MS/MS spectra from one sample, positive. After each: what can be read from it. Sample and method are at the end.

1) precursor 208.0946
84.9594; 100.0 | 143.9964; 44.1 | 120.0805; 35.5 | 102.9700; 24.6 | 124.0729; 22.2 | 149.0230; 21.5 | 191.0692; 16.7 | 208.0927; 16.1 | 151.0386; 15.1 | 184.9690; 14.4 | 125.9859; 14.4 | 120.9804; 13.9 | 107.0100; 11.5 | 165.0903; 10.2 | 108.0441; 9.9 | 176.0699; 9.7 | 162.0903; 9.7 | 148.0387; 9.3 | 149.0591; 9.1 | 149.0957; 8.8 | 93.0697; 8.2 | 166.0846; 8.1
Best ion formula, uncertain: C9H15NNaO3+. This spectrum alone may not be enough to confirm it. RT 133 s.

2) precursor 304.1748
113.0594; 100.0 C6H9O2+ (C8H17NO4 lost) | 246.0516; 26.2 | 121.0281; 14.5 C7H5O2+ (C7H21NO4 lost) | 259.0596; 4.6 | 243.0644; 4.5 | 114.0628; 4.0 | 69.0334; 3.7
Tentatively C=C(C)C(=O)OCCOCCOCCOC(=O)C(=C)C (C14H22O6, [M+NH4]+). RT 134 s.
Structure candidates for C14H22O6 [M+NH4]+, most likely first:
C=C(C)C(=O)OCCOCCOCCOC(=O)C(=C)C: 0.66
none of these: 0.34

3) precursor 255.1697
151.0749; 100.0 C9H11O2+ (C4H12N2O lost) | 125.0593; 42.0 C7H9O2+ (C6H14N2O lost) | 191.0696; 38.6 | 151.0387; 35.8 | 113.0230; 23.8 C5H5O3+ (C8H18N2 lost) | 177.1022; 23.6 C10H13N2O+ (C3H10O2 lost) | 81.0697; 15.6 C6H9+ (C7H14N2O3 lost) | 95.0851; 13.5 C7H11+ (C6H12N2O3 lost) | 195.1131; 13.3 C10H15N2O2+ (C3H8O lost) | 237.1252; 12.7 | 135.1163; 12.3 C10H15+ (C3H8N2O3 lost) | 57.0700; 12.1 C4H9+ (C9H14N2O3 lost) | 237.0746; 12.0 | 163.0743; 11.6 C10H11O2+ (C3H12N2O lost) | 69.0697; 11.2 C5H9+ (C8H14N2O3 lost) | 177.0543; 10.8 | 71.0854; 10.8 C5H11+ (C8H12N2O3 lost) | 83.0854; 9.7 C6H11+ (C7H12N2O3 lost) | 97.1008; 9.6 C7H13+ (C6H10N2O3 lost) | 67.0541; 9.0 C5H7+ (C8H16N2O3 lost) | 209.0802; 9.0 | 121.1008; 8.8 C9H13+ (C4H10N2O3 lost)
Best ion formula, uncertain: C13H23N2O3+. This scan alone may not settle the call. RT 134 s.

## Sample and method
Sample origin: Alternaria
MS platform: Q Exactive
Preparation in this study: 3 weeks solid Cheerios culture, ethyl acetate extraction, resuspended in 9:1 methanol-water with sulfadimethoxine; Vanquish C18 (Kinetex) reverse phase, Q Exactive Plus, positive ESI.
Material: fungal culture extract
Method: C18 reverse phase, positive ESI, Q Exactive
Extract: ethyl acetate
Time: 3 weeks
Project: Chemical and Genetic Fungal Diversity
Keywords: LCMS, ALTERNARIA
